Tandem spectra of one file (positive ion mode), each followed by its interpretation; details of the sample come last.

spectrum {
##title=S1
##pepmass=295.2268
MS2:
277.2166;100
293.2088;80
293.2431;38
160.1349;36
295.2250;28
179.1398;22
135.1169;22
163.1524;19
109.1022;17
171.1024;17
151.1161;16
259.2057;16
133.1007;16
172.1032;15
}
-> The ion is C18H31O3+. RT 5.7 min.

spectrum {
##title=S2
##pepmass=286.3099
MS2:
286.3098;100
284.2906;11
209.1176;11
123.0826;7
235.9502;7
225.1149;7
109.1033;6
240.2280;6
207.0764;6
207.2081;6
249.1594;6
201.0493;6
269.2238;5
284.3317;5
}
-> Tentative composition C18H40NO+. A better scan would help confirm this. RT 6.1 min.

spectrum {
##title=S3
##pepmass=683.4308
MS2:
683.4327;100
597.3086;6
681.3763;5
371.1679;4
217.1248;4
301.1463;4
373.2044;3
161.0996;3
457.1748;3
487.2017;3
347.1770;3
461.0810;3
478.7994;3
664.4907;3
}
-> Tentative composition C35H64NaO11+. Another ion of the same compound would help confirm this. RT 6.2 min.

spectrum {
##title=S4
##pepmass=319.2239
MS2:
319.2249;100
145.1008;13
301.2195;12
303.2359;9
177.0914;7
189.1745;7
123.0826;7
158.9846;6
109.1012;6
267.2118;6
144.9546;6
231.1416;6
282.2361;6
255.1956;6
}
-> Tentative composition C20H31O3+. A better scan would help confirm this. RT 6.3 min.

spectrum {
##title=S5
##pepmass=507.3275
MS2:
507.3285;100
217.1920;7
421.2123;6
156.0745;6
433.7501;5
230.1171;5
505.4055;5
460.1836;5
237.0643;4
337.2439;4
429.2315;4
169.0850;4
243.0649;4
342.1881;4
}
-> Tentative composition C29H47O7+. A better scan would help confirm this. RT 6.4 min.

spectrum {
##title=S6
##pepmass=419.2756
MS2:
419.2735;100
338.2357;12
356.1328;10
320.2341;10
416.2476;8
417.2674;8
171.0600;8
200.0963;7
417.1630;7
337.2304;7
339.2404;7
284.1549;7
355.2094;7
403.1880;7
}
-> Tentative composition C23H40NaO5+. Another ion of the same compound would help confirm this. RT 6.4 min.

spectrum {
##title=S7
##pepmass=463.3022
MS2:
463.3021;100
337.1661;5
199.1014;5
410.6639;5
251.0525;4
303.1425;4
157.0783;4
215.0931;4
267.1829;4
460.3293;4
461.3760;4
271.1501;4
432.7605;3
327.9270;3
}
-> Tentative composition C25H44NaO6+. Another ion of the same compound would help confirm this. RT 6.4 min.

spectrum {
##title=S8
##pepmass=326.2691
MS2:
183.1021;100 "C10H15O3+"
184.1086;19
121.0668;12
165.0937;11
195.0307;9
243.1611;9
111.9446;8
286.3084;8
303.2916;8
229.0677;8
324.2643;8
237.1869;7 "C15H25O2+ loss of C4H11NO"
203.1004;7
239.1711;6
}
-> Tentative composition C19H36NO3+. Confidence 0.54. RT 6.5 min.
Ranked candidates for C19H32O3 [M+NH4]+: 2-[2-(4-nonylphenoxy)ethoxy]ethanol, CCCCCCCCCc1ccc(OCCOCCO)cc1, p=35%; none of these, p=65%

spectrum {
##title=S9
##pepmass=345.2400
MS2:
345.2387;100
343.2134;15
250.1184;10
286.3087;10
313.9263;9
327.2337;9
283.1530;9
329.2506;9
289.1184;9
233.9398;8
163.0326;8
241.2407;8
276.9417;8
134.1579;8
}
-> Tentative composition C22H33O3+. A better scan would help confirm this. RT 6.8 min.

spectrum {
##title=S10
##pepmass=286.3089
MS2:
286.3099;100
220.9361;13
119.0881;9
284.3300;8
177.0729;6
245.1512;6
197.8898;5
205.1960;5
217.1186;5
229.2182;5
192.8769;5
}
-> The ion is C18H40NO+. A better scan would help confirm this. RT 7.7 min.

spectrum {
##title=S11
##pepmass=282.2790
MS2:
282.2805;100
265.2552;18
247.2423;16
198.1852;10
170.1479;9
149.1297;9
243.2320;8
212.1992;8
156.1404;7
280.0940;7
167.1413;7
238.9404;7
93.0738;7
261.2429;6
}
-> Ion C18H36NO+, likely [M+H]+ of C18H35NO; structure open. RT 8.1 min.

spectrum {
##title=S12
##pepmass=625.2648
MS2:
625.2650;100 "C35H37N4O7+ (precursor)"
521.2546;18
466.2316;16
566.2480;13
493.2334;12
451.2054;12
538.2651;11 "C33H36N3O4+ loss of C2HNO3"
623.3743;10
522.2567;7
407.2146;7
345.2397;7
452.2941;7
549.2431;6
526.2562;6 "C33H36NO5+ loss of C2HN3O2"
}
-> Ion C35H37N4O7+, likely [M+H]+ of C35H36N4O7; structure open. A better scan would help confirm this. Confidence 0.79. RT 8.1 min.

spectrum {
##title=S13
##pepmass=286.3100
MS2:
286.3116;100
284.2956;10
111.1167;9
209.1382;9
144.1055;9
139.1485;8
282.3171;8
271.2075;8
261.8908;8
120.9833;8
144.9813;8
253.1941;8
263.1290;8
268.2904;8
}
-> Tentative composition C18H40NO+. A better scan would help confirm this. RT 8.3 min.

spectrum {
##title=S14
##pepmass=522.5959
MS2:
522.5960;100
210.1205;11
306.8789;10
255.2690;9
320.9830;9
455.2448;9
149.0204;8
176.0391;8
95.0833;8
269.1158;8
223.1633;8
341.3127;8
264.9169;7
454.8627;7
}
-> Tentative composition C36H76N+. A better scan would help confirm this. RT 8.5 min.

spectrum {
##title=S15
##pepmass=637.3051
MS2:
637.3036;100 "C33H51O8P2+ (precursor)"
337.0257;57
393.0894;49 "C15H23O8P2+"
525.1763;41 "C25H35O8P2+"
581.2378;35 "C29H43O8P2+ loss of C4H8"
561.2454;21
621.2703;21 "C32H47O8P2+ loss of CH4"
147.1175;17 "C11H15+"
338.0215;16
622.2753;15
394.0869;14
239.0413;14
469.1122;13 "C21H27O8P2+"
524.2723;12
}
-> Tentative composition C33H51O8P2+. A better scan would help confirm this. Confidence 0.73. RT 8.5 min.
Ranked candidates for C33H50O8P2 [M+H]+: CC(C)(C)c1ccc(OP2(=O)OCC3(CO2)COP(=O)(Oc2ccc(C(C)(C)C)cc2C(C)(C)C)OC3)c(C(C)(C)C)c1, p=30%; none of these, p=70%

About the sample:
Source: Cyanobacteria
MS platform: maXis
Preparation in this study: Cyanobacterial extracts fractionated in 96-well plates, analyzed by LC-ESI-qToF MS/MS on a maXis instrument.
Method: LC-ESI-qToF MS/MS, maXis
Data set: Cyanobacteria
Accession: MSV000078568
